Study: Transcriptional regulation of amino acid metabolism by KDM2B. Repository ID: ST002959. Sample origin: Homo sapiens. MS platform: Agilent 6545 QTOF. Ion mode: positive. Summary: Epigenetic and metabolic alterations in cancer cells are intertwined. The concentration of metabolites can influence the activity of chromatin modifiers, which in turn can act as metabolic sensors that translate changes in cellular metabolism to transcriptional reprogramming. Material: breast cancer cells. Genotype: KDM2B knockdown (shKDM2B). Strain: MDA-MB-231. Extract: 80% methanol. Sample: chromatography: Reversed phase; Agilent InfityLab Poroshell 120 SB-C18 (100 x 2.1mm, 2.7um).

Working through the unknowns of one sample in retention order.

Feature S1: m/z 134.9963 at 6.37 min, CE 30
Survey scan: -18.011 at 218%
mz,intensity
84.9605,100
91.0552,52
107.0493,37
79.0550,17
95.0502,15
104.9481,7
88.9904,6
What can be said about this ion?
Formula: undetermined. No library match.

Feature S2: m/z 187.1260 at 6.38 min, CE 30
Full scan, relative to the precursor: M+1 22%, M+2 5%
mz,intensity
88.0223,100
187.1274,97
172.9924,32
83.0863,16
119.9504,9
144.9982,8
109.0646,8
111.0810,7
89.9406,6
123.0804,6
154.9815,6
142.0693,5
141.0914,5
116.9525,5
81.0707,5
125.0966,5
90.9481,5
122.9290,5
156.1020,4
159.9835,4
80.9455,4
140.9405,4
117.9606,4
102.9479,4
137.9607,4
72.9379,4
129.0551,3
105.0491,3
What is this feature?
C9H19N2S+; most likely C9H18N2S as [M+H]+. No structure assigned. Estimated probability 0.73.
Assigned peaks: 187.1274 C9H19N2S+ (precursor); 142.0693 C7H12NS+ (loss of C2H7N); 88.0223 C3H6NS+ (loss of C6H13N); 83.0863 C6H11+; 81.0707 C6H9+
Candidates for C9H18N2S [M+H]+, with the chance of each: 0.45 3-cyclohexyl-1,1-dimethylthiourea, CN(C)C(=S)NC1CCCCC1; 0.55 other

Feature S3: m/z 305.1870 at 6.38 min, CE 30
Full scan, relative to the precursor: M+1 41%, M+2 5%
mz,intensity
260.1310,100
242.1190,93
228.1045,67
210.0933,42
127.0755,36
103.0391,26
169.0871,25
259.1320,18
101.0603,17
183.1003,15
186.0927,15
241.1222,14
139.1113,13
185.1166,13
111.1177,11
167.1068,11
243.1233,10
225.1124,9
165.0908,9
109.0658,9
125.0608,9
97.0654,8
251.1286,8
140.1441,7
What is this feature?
Neutral losses: C2H7N to 260.1310. Low-mass fragments fit 169.0871 C9H13O3+, 140.1441 C9H18N+, 127.0755 C7H11O2+, 111.1177 C8H15+, 109.0658 C7H9O+, 103.0391 C4H7O3+, 101.0603 C5H9O2+, 97.0654 C6H9O+. Formula: undetermined. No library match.

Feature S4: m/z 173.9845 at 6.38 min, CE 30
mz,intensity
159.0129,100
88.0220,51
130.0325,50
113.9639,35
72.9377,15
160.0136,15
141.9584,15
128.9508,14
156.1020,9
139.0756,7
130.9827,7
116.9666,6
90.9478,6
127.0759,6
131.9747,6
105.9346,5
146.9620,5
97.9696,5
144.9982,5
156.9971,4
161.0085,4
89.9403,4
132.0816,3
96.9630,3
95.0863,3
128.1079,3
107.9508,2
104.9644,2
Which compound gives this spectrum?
Reads as inorganic or metal-containing ion. Estimated probability 0.80.

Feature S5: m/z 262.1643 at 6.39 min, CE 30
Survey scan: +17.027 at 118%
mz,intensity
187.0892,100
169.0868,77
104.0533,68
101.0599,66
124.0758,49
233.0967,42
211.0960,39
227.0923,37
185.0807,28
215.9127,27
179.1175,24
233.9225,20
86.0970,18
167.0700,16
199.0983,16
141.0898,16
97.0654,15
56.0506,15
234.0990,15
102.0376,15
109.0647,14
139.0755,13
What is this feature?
Composition C12H24NO5+; not identified further. This scan alone may not settle the call.

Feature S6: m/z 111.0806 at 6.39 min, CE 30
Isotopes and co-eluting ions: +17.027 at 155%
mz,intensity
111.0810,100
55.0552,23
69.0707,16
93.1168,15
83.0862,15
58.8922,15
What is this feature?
Ion formula probably C7H11O+. Estimated probability 0.52.
Assigned peaks: 111.0810 C7H11O+ (precursor); 83.0862 C6H11+ (loss of CO); 69.0707 C5H9+ (loss of C2H2O); 55.0552 C4H7+ (loss of C3H4O)
Candidates for C7H10O [M+H]+, with the chance of each: 0.14 1-(1,2-dimethylcycloprop-2-en-1-yl)ethanone, CC(=O)C1(C)C=C1C; 0.03 3-methylhex-4-yn-2-one, CC#CC(C)C(C)=O; 0.83 other

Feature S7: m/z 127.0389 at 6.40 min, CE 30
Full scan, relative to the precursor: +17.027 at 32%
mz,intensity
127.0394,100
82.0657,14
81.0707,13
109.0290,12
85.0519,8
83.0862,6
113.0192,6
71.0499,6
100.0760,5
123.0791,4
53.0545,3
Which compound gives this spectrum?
Ion formula probably C6H7O3+.

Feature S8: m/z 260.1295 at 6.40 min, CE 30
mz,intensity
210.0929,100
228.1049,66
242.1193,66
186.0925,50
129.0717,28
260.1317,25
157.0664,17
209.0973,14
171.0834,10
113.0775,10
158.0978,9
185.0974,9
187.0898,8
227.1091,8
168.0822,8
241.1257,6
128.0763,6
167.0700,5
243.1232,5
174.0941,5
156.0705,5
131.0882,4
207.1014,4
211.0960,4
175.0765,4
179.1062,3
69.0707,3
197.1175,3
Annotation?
Reads as calcium adduct ion (CaC11H24O4+). Estimated probability 0.52.

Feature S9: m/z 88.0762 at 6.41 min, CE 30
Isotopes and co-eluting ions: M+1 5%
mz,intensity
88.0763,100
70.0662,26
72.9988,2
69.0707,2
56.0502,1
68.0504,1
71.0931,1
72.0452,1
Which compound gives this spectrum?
Neutral losses: H2O to 70.0662. Formula: undetermined. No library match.

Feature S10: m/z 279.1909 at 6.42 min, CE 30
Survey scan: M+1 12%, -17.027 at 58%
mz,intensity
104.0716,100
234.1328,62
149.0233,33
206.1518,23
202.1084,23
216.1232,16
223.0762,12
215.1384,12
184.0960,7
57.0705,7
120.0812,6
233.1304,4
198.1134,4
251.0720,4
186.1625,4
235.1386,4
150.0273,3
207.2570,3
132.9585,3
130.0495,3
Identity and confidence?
C12H27N2O5+; most likely C12H23NO5 as [M+NH4]+. No structure assigned. Estimated probability 0.73.
Assigned peaks: 216.1232 C10H18NO4+ (loss of C2H9NO); 202.1084 C9H16NO4+ (loss of C3H11NO); 120.0812 C8H10N+; 104.0716 C4H10NO2+; 57.0705 C4H9+

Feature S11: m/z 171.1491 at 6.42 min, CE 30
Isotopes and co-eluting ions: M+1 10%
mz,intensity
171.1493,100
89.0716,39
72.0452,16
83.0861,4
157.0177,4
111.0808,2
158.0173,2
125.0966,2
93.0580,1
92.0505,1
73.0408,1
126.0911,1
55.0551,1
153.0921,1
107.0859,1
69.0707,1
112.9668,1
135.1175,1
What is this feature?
[M+H]+ of C9H18N2O; best candidate, uncertain: 3-Cyclohexyl-1,1-dimethylurea, CN(C)C(=O)NC1CCCCC1. Estimated probability 0.65.
Assigned peaks: 171.1493 C9H19N2O+ (precursor); 125.0966 C8H13O+ (loss of CH6N2); 111.0808 C7H11O+ (loss of C2H8N2); 89.0716 C3H9N2O+ (loss of C6H10); 83.0861 C6H11+ (loss of C3H8N2O); 72.0452 C3H6NO+ (loss of C6H13N)
Candidates for C9H18N2O [M+H]+, with the chance of each: 0.65 3-Cyclohexyl-1,1-dimethylurea, CN(C)C(=O)NC1CCCCC1; 0.35 other

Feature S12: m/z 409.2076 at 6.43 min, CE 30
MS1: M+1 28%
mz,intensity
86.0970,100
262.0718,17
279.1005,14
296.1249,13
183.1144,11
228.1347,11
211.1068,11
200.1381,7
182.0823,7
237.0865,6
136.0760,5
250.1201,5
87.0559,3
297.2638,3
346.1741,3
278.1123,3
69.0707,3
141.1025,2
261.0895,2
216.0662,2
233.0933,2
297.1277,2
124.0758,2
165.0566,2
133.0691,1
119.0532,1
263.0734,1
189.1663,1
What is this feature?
[M+H]+ of C19H28N4O6; a weak lead is Ile-Asn-Tyr, CCC(C)C(N)C(=O)NC(CC(N)=O)C(=O)NC(Cc1ccc(O)cc1)C(=O)O or something close to it. Class: Polypeptides. Estimated probability 0.53.
Assigned peaks: 296.1249 C13H18N3O5+; 279.1005 C16H13N3O2+•; 262.0718 C13H12NO5+; 250.1201 C12H16N3O3+; 228.1347 C10H18N3O3+; 183.1144 C9H15N2O2+; 182.0823 C9H12NO3+; 136.0760 C8H10NO+; 86.0970 C5H12N+
Candidates for C19H28N4O6 [M+H]+, with the chance of each: 0.16 Ile-Asn-Tyr, CCC(C)C(N)C(=O)NC(CC(N)=O)C(=O)NC(Cc1ccc(O)cc1)C(=O)O; 0.14 Leu-Asn-Tyr, CC(C)CC(N)C(=O)NC(CC(N)=O)C(=O)NC(Cc1ccc(O)cc1)C(=O)O; 0.70 other

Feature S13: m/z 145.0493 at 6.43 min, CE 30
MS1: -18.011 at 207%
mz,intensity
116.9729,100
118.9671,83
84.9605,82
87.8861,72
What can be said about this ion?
Ion formula probably C6H9O4+. May be an in-source fragment. Some main peaks are unassigned, so the spectrum may be mixed.

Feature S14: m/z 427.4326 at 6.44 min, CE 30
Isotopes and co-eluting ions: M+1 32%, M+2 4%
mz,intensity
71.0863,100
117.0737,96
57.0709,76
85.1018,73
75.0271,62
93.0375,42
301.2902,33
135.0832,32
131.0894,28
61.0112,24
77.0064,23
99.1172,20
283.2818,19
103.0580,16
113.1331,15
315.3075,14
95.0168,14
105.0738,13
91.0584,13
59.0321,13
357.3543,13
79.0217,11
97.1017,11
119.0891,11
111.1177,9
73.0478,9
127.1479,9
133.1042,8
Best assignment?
Low-mass fragments fit 113.1331 C8H17+, 111.1177 C8H15+, 99.1172 C7H15+, 97.1017 C7H13+, 85.1018 C6H13+, 71.0863 C5H11+. Formula: undetermined. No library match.

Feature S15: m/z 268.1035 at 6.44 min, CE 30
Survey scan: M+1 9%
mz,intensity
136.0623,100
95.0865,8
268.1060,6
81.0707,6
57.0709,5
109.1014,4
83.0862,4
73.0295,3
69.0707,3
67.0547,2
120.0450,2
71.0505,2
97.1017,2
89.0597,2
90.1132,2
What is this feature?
Likely Adenosine, Nc1ncnc2c1ncn2C1OC(CO)C(O)C1O or a close isomer (C10H13N5O4, [M+H]+). Class: Purine nucleosides. Estimated probability 0.79.
Assigned peaks: 268.1060 C10H14N5O4+ (precursor); 136.0623 C5H6N5+; 95.0865 C7H11+; 81.0707 C6H9+; 57.0709 C4H9+
Candidates for C10H13N5O4 [M+H]+, with the chance of each: 0.40 Adenosine, Nc1ncnc2c1ncn2C1OC(CO)C(O)C1O; 0.60 other
